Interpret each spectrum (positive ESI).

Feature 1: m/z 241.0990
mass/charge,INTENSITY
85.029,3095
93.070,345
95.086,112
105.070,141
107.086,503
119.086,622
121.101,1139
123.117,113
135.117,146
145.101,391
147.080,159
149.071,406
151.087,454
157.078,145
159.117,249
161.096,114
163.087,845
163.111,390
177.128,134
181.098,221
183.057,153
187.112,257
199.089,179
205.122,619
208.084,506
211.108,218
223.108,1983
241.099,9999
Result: Losses from the precursor: HCl to 205.122. Fragments with one fitting formula: 159.117 C12H15+, 151.087 C8H11N2O+, 149.071 C8H9N2O+, 147.080 C10H11O+, 145.101 C11H13+, 121.101 C9H13+, 119.086 C9H11+, 107.086 C8H11+, 93.070 C7H9+, 85.029 C4H5O2+. Eluted at 524 s.

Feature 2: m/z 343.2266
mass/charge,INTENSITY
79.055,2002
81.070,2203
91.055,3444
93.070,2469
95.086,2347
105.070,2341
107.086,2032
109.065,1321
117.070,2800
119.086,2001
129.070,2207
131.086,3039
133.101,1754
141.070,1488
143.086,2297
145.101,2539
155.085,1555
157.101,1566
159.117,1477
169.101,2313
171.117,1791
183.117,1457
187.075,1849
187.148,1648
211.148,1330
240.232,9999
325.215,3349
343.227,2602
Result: Ion formula C22H31O3+; adduct and structure open. Estimated probability 1.00. Eluted at 529 s.
Candidates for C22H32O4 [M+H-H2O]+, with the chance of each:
- 15% Iloprost, CC#CCC(C)C(O)C=CC1C(O)CC2CC(=CCCCC(=O)O)CC21
- 85% other
Peak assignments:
- m/z 343.227 C22H31O3+ precursor
- m/z 211.148 C16H19+
- m/z 187.148 C14H19+
- m/z 187.075 C12H11O2+
- m/z 183.117 C14H15+
- m/z 171.117 C13H15+
- m/z 169.101 C13H13+
- m/z 159.117 C12H15+
- m/z 157.101 C12H13+
- m/z 155.085 C12H11+
- m/z 145.101 C11H13+
- m/z 143.086 C11H11+
- m/z 141.070 C11H9+
- m/z 133.101 C10H13+
- m/z 131.086 C10H11+
- m/z 129.070 C10H9+
- m/z 119.086 C9H11+
- m/z 117.070 C9H9+
- m/z 109.065 C7H9O+
- m/z 107.086 C8H11+
- m/z 105.070 C8H9+
- m/z 95.086 C7H11+
- m/z 93.070 C7H9+
- m/z 91.055 C7H7+
- m/z 81.070 C6H9+
- m/z 79.055 C6H7+

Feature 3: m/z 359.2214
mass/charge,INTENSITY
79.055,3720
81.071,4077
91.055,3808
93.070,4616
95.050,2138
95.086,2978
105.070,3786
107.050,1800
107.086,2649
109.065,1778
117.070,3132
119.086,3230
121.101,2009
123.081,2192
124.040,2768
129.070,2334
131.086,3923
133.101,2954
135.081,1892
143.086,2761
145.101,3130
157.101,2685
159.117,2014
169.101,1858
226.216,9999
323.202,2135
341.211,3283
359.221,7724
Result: Likely formula C22H30O4 ([M+H]+, ion C22H31O4+). Estimated probability 0.95. Eluted at 533 s.
Candidates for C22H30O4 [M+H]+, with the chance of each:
- 24% Canrenoic acid, CC12CCC(=O)C=C1C=CC1C2CCC2(C)C1CCC2(O)CCC(=O)O
- 4% 13-epi-13-J4-NeuroP, CCC1C(=O)C=CC1C=CC(O)CC=CCC=CCC=CCCC(=O)O
- 72% other
Peak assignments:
- m/z 359.221 C22H31O4+ precursor
- m/z 341.211 C22H29O3+
- m/z 323.202 C22H27O2+
- m/z 169.101 C13H13+
- m/z 159.117 C12H15+
- m/z 157.101 C12H13+
- m/z 145.101 C11H13+
- m/z 143.086 C11H11+
- m/z 135.081 C9H11O+
- m/z 133.101 C10H13+
- m/z 131.086 C10H11+
- m/z 129.070 C10H9+
- m/z 123.081 C8H11O+
- m/z 121.101 C9H13+
- m/z 119.086 C9H11+
- m/z 117.070 C9H9+
- m/z 109.065 C7H9O+
- m/z 107.086 C8H11+
- m/z 107.050 C7H7O+
- m/z 105.070 C8H9+
- m/z 95.086 C7H11+
- m/z 95.050 C6H7O+
- m/z 93.070 C7H9+
- m/z 91.055 C7H7+
- m/z 81.071 C6H9+
- m/z 79.055 C6H7+

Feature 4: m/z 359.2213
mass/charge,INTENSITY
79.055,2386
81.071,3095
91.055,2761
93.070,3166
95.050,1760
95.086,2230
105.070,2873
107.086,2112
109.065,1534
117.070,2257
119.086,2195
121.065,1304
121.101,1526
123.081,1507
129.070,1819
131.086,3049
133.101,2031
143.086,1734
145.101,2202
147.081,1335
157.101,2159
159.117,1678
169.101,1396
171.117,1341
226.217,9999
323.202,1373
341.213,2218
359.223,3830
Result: Ion formula C22H31O4+; adduct and structure open. Estimated probability 1.00. Eluted at 540 s.
Peak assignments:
- m/z 359.223 C22H31O4+ precursor
- m/z 341.213 C22H29O3+
- m/z 323.202 C22H27O2+
- m/z 171.117 C13H15+
- m/z 169.101 C13H13+
- m/z 159.117 C12H15+
- m/z 157.101 C12H13+
- m/z 147.081 C10H11O+
- m/z 145.101 C11H13+
- m/z 143.086 C11H11+
- m/z 133.101 C10H13+
- m/z 131.086 C10H11+
- m/z 129.070 C10H9+
- m/z 123.081 C8H11O+
- m/z 121.101 C9H13+
- m/z 121.065 C8H9O+
- m/z 119.086 C9H11+
- m/z 117.070 C9H9+
- m/z 109.065 C7H9O+
- m/z 107.086 C8H11+
- m/z 105.070 C8H9+
- m/z 95.086 C7H11+
- m/z 95.050 C6H7O+
- m/z 93.070 C7H9+
- m/z 91.055 C7H7+
- m/z 81.071 C6H9+
- m/z 79.055 C6H7+

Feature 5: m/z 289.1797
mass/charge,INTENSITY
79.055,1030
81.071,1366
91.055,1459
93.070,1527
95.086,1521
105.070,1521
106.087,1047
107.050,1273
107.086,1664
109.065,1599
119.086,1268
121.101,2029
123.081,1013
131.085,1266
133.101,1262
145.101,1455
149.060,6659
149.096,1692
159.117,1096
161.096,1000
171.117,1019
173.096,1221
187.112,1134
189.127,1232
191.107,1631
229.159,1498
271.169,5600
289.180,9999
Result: Likely formula C18H24O3 ([M+H]+, ion C18H25O3+). Estimated probability 0.84. Eluted at 541 s.
Peak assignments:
- m/z 289.180 C18H25O3+ precursor
- m/z 271.169 C18H23O2+
- m/z 229.159 C16H21O+
- m/z 191.107 C12H15O2+
- m/z 189.127 C13H17O+
- m/z 187.112 C13H15O+
- m/z 173.096 C12H13O+
- m/z 171.117 C13H15+
- m/z 161.096 C11H13O+
- m/z 159.117 C12H15+
- m/z 149.096 C10H13O+
- m/z 149.060 C9H9O2+
- m/z 145.101 C11H13+
- m/z 133.101 C10H13+
- m/z 131.085 C10H11+
- m/z 123.081 C8H11O+
- m/z 121.101 C9H13+
- m/z 119.086 C9H11+
- m/z 109.065 C7H9O+
- m/z 107.086 C8H11+
- m/z 107.050 C7H7O+
- m/z 105.070 C8H9+
- m/z 95.086 C7H11+
- m/z 93.070 C7H9+
- m/z 91.055 C7H7+
- m/z 81.071 C6H9+
- m/z 79.055 C6H7+

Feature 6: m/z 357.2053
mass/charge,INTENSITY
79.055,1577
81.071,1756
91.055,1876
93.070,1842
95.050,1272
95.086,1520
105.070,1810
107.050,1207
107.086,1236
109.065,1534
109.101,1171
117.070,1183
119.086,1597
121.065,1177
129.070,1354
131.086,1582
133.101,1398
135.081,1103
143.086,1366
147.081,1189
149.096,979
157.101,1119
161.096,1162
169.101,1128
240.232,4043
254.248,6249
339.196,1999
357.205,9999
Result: Best ion formula, uncertain: C22H29O4+. Estimated probability 0.72. Eluted at 543 s.
Peak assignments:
- m/z 357.205 C22H29O4+ precursor
- m/z 339.196 C22H27O3+
- m/z 169.101 C13H13+
- m/z 161.096 C11H13O+
- m/z 157.101 C12H13+
- m/z 149.096 C10H13O+
- m/z 147.081 C10H11O+
- m/z 143.086 C11H11+
- m/z 135.081 C9H11O+
- m/z 133.101 C10H13+
- m/z 131.086 C10H11+
- m/z 129.070 C10H9+
- m/z 121.065 C8H9O+
- m/z 119.086 C9H11+
- m/z 117.070 C9H9+
- m/z 109.101 C8H13+
- m/z 109.065 C7H9O+
- m/z 107.086 C8H11+
- m/z 107.050 C7H7O+
- m/z 105.070 C8H9+
- m/z 95.086 C7H11+
- m/z 95.050 C6H7O+
- m/z 93.070 C7H9+
- m/z 91.055 C7H7+
- m/z 81.071 C6H9+
- m/z 79.055 C6H7+

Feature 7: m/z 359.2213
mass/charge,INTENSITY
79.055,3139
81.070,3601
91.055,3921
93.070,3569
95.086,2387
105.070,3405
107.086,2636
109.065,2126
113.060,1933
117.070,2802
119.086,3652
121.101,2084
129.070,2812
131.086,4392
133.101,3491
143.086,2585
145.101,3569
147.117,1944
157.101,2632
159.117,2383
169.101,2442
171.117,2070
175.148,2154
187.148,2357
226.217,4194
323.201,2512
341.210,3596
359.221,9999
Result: Likely formula C22H30O4 ([M+H]+, ion C22H31O4+). Estimated probability 0.88. Eluted at 546 s.
Candidates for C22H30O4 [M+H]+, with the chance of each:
- 19% Canrenoic acid, CC12CCC(=O)C=C1C=CC1C2CCC2(C)C1CCC2(O)CCC(=O)O
- 81% other
Peak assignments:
- m/z 359.221 C22H31O4+ precursor
- m/z 323.201 C22H27O2+
- m/z 187.148 C14H19+
- m/z 175.148 C13H19+
- m/z 171.117 C13H15+
- m/z 169.101 C13H13+
- m/z 159.117 C12H15+
- m/z 157.101 C12H13+
- m/z 147.117 C11H15+
- m/z 145.101 C11H13+
- m/z 143.086 C11H11+
- m/z 133.101 C10H13+
- m/z 131.086 C10H11+
- m/z 129.070 C10H9+
- m/z 121.101 C9H13+
- m/z 119.086 C9H11+
- m/z 117.070 C9H9+
- m/z 113.060 C6H9O2+
- m/z 109.065 C7H9O+
- m/z 107.086 C8H11+
- m/z 105.070 C8H9+
- m/z 95.086 C7H11+
- m/z 93.070 C7H9+
- m/z 91.055 C7H7+
- m/z 81.070 C6H9+
- m/z 79.055 C6H7+

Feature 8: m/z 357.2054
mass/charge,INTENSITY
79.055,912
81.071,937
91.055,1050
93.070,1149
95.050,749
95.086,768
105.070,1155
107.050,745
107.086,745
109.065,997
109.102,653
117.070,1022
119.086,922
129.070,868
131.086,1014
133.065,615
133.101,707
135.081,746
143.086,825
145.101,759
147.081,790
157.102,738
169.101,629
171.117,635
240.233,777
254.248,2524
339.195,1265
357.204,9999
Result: Losses from the precursor: H2O to 339.195. Fragments with one fitting formula: 171.117 C13H15+, 169.101 C13H13+, 157.102 C12H13+, 145.101 C11H13+, 143.086 C11H11+, 135.081 C9H11O+, 133.101 C10H13+, 131.086 C10H11+, 129.070 C10H9+, 119.086 C9H11+, 117.070 C9H9+, 109.102 C8H13+, 109.065 C7H9O+, 107.086 C8H11+, 107.050 C7H7O+, 105.070 C8H9+, 95.086 C7H11+, 95.050 C6H7O+, 93.070 C7H9+, 91.055 C7H7+. Often a marker: 91.055 (benzyl or tropylium); isomers are possible. Eluted at 550 s.

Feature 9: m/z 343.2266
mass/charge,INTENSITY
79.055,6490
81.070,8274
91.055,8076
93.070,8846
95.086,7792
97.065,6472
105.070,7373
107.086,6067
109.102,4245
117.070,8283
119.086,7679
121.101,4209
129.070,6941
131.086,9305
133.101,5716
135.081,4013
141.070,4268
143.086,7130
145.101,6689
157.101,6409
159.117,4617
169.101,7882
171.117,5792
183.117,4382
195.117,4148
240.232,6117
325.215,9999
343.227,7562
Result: Ion formula C22H31O3+; adduct and structure open. Estimated probability 1.00. Eluted at 551 s.
Candidates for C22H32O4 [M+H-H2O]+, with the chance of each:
- 14% Iloprost, CC#CCC(C)C(O)C=CC1C(O)CC2CC(=CCCCC(=O)O)CC21
- 86% other
Peak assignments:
- m/z 343.227 C22H31O3+ precursor
- m/z 195.117 C15H15+
- m/z 183.117 C14H15+
- m/z 171.117 C13H15+
- m/z 169.101 C13H13+
- m/z 159.117 C12H15+
- m/z 157.101 C12H13+
- m/z 145.101 C11H13+
- m/z 143.086 C11H11+
- m/z 141.070 C11H9+
- m/z 135.081 C9H11O+
- m/z 133.101 C10H13+
- m/z 131.086 C10H11+
- m/z 129.070 C10H9+
- m/z 121.101 C9H13+
- m/z 119.086 C9H11+
- m/z 117.070 C9H9+
- m/z 109.102 C8H13+
- m/z 107.086 C8H11+
- m/z 105.070 C8H9+
- m/z 97.065 C6H9O+
- m/z 95.086 C7H11+
- m/z 93.070 C7H9+
- m/z 91.055 C7H7+
- m/z 81.070 C6H9+
- m/z 79.055 C6H7+

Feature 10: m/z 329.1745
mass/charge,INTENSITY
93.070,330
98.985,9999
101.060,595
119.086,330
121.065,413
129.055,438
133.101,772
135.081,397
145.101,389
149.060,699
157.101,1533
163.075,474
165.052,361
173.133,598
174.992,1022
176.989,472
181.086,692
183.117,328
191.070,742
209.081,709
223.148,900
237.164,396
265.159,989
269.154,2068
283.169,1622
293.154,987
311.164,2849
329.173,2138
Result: Ion formula C20H25O4+; adduct and structure open. Some main peaks are unassigned, so the spectrum may be mixed. Eluted at 552 s.

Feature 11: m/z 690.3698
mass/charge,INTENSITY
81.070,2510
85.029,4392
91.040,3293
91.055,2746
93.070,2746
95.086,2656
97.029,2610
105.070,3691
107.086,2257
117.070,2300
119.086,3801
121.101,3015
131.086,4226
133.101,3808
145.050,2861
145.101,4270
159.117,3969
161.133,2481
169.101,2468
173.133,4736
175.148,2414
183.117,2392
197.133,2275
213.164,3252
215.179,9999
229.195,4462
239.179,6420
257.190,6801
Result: Best ion formula, uncertain: C33H56NO14+. Eluted at 552 s.
Peak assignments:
- m/z 257.190 C18H25O+
- m/z 239.179 C18H23+
- m/z 229.195 C17H25+
- m/z 215.179 C16H23+
- m/z 213.164 C16H21+
- m/z 197.133 C15H17+
- m/z 183.117 C14H15+
- m/z 175.148 C13H19+
- m/z 173.133 C13H17+
- m/z 169.101 C13H13+
- m/z 161.133 C12H17+
- m/z 159.117 C12H15+
- m/z 145.101 C11H13+
- m/z 145.050 C6H9O4+
- m/z 133.101 C10H13+
- m/z 131.086 C10H11+
- m/z 121.101 C9H13+
- m/z 119.086 C9H11+
- m/z 117.070 C9H9+
- m/z 107.086 C8H11+
- m/z 105.070 C8H9+
- m/z 97.029 C5H5O2+
- m/z 95.086 C7H11+
- m/z 93.070 C7H9+
- m/z 91.055 C7H7+
- m/z 91.040 C3H7O3+
- m/z 85.029 C4H5O2+
- m/z 81.070 C6H9+

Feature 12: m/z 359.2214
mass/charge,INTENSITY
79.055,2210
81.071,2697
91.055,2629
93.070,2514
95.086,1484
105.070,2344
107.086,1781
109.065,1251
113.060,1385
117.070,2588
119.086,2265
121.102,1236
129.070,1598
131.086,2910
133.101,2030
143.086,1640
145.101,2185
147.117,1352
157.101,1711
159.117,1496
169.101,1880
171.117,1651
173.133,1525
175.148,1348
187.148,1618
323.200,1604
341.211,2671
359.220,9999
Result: Likely formula C22H30O4 ([M+H]+, ion C22H31O4+). Estimated probability 0.90. Eluted at 553 s.
Candidates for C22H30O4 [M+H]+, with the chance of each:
- 19% Canrenoic acid, CC12CCC(=O)C=C1C=CC1C2CCC2(C)C1CCC2(O)CCC(=O)O
- 81% other
Peak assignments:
- m/z 359.220 C22H31O4+ precursor
- m/z 323.200 C22H27O2+
- m/z 187.148 C14H19+
- m/z 175.148 C13H19+
- m/z 173.133 C13H17+
- m/z 171.117 C13H15+
- m/z 169.101 C13H13+
- m/z 159.117 C12H15+
- m/z 157.101 C12H13+
- m/z 147.117 C11H15+
- m/z 145.101 C11H13+
- m/z 143.086 C11H11+
- m/z 133.101 C10H13+
- m/z 131.086 C10H11+
- m/z 129.070 C10H9+
- m/z 121.102 C9H13+
- m/z 119.086 C9H11+
- m/z 117.070 C9H9+
- m/z 113.060 C6H9O2+
- m/z 109.065 C7H9O+
- m/z 107.086 C8H11+
- m/z 105.070 C8H9+
- m/z 95.086 C7H11+
- m/z 93.070 C7H9+
- m/z 91.055 C7H7+
- m/z 81.071 C6H9+
- m/z 79.055 C6H7+

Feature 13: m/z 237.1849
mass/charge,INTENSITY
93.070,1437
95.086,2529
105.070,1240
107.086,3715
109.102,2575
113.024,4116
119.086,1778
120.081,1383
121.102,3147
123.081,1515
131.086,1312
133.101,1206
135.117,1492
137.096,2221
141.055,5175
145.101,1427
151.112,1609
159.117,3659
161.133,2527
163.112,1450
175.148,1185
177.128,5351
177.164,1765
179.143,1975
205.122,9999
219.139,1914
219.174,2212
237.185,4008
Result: Losses from the precursor: H2O to 219.174, C2H4O2 to 177.164. Fragments with one fitting formula: 163.112 C11H15O+, 161.133 C12H17+, 151.112 C10H15O+, 137.096 C9H13O+, 135.117 C10H15+, 133.101 C10H13+, 123.081 C8H11O+, 121.102 C9H13+, 119.086 C9H11+, 109.102 C8H13+, 107.086 C8H11+, 105.070 C8H9+, 95.086 C7H11+, 93.070 C7H9+. Eluted at 553 s.

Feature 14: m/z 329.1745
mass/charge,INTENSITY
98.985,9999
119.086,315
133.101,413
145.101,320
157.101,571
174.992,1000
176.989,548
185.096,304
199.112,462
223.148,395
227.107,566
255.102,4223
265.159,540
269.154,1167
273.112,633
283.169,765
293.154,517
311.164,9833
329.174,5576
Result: Ion formula C20H25O4+; adduct and structure open. Estimated probability 1.00. Eluted at 558 s.
Peak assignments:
- m/z 329.174 C20H25O4+ precursor
- m/z 311.164 C20H23O3+
- m/z 293.154 C20H21O2+
- m/z 283.169 C19H23O2+
- m/z 273.112 C16H17O4+
- m/z 269.154 C18H21O2+
- m/z 265.159 C19H21O+
- m/z 255.102 C16H15O3+
- m/z 227.107 C15H15O2+
- m/z 199.112 C14H15O+
- m/z 157.101 C12H13+
- m/z 133.101 C10H13+

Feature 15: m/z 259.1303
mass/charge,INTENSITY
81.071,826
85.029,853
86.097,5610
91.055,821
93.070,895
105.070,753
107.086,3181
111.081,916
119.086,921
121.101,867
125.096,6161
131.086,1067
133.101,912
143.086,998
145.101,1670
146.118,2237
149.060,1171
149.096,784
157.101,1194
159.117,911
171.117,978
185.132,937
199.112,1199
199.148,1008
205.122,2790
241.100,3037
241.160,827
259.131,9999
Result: Fragments with one fitting formula: 159.117 C12H15+, 149.096 C10H13O+, 146.118 C7H16NO2+, 145.101 C11H13+, 133.101 C10H13+, 131.086 C10H11+, 125.096 C8H13O+, 121.101 C9H13+, 119.086 C9H11+, 111.081 C7H11O+, 107.086 C8H11+, 105.070 C8H9+, 93.070 C7H9+, 91.055 C7H7+, 86.097 C5H12N+, 85.029 C4H5O2+. Often a marker: 86.097 (leucine or isoleucine immonium); isomers are possible. Eluted at 568 s.

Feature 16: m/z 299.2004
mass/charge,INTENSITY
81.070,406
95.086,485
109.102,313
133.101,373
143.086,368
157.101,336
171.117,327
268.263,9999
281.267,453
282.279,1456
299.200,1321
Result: Ion formula C20H27O2+; adduct and structure open. Some main peaks are unassigned, so the spectrum may be mixed. Eluted at 576 s.

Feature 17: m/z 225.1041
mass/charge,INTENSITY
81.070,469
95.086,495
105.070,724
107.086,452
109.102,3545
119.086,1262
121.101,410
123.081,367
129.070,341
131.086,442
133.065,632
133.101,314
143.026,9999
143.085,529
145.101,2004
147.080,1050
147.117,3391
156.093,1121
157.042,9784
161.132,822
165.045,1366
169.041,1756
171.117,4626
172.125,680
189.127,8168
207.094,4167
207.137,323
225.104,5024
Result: Likely formula C13H17ClO ([M+H]+, ion C13H18ClO+). Estimated probability 0.78. Eluted at 579 s.
Peak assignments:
- m/z 225.104 C13H18ClO+ precursor
- m/z 207.094 C13H16Cl+
- m/z 189.127 C13H17O+
- m/z 171.117 C13H15+
- m/z 169.041 C9H10ClO+
- m/z 161.132 C12H17+
- m/z 157.042 C8H10ClO+
- m/z 147.117 C11H15+
- m/z 147.080 C10H11O+
- m/z 145.101 C11H13+
- m/z 143.085 C11H11+
- m/z 143.026 C7H8ClO+
- m/z 133.065 C9H9O+
- m/z 131.086 C10H11+
- m/z 121.101 C9H13+
- m/z 119.086 C9H11+
- m/z 109.102 C8H13+
- m/z 107.086 C8H11+
- m/z 105.070 C8H9+
- m/z 95.086 C7H11+
- m/z 81.070 C6H9+

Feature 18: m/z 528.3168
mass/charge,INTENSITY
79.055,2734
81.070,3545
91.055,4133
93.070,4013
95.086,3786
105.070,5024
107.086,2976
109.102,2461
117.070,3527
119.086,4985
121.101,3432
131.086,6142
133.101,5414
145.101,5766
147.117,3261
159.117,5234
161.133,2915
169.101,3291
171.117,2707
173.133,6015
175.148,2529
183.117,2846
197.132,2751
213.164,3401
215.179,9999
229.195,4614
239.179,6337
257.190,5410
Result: Best ion formula, uncertain: C27H46NO9+. Estimated probability 0.60. Eluted at 585 s.
Peak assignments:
- m/z 257.190 C18H25O+
- m/z 239.179 C18H23+
- m/z 229.195 C17H25+
- m/z 215.179 C16H23+
- m/z 213.164 C16H21+
- m/z 197.132 C15H17+
- m/z 183.117 C14H15+
- m/z 175.148 C13H19+
- m/z 173.133 C13H17+
- m/z 171.117 C13H15+
- m/z 169.101 C13H13+
- m/z 161.133 C12H17+
- m/z 159.117 C12H15+
- m/z 147.117 C11H15+
- m/z 145.101 C11H13+
- m/z 133.101 C10H13+
- m/z 131.086 C10H11+
- m/z 121.101 C9H13+
- m/z 119.086 C9H11+
- m/z 117.070 C9H9+
- m/z 109.102 C8H13+
- m/z 107.086 C8H11+
- m/z 105.070 C8H9+
- m/z 95.086 C7H11+
- m/z 93.070 C7H9+
- m/z 91.055 C7H7+
- m/z 81.070 C6H9+
- m/z 79.055 C6H7+

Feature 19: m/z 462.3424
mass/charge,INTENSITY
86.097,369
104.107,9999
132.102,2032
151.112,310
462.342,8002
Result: Tentatively LDGCC 14:0, CCCCCCCCCCCCCC(=O)OCC(O)COC(OCC[N+](C)(C)C)C(=O)[O-] or a related isomer (C24H47NO7, [M+H]+). Estimated probability 0.63. Eluted at 589 s.
Candidates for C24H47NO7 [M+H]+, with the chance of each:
- 63% LDGCC 14:0, CCCCCCCCCCCCCC(=O)OCC(O)COC(OCC[N+](C)(C)C)C(=O)[O-]
- 37% other
Peak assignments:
- m/z 462.342 C24H48NO7+ precursor
- m/z 132.102 C6H14NO2+
- m/z 104.107 C5H14NO+

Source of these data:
Organism listed for the study: Lingulodinium
MS platform: Q Exactive
Sample metadata: setting: coastal pier, red tide bloom; method: positive mode; material: seawater dissolved organic matter (PPL extracted)
Data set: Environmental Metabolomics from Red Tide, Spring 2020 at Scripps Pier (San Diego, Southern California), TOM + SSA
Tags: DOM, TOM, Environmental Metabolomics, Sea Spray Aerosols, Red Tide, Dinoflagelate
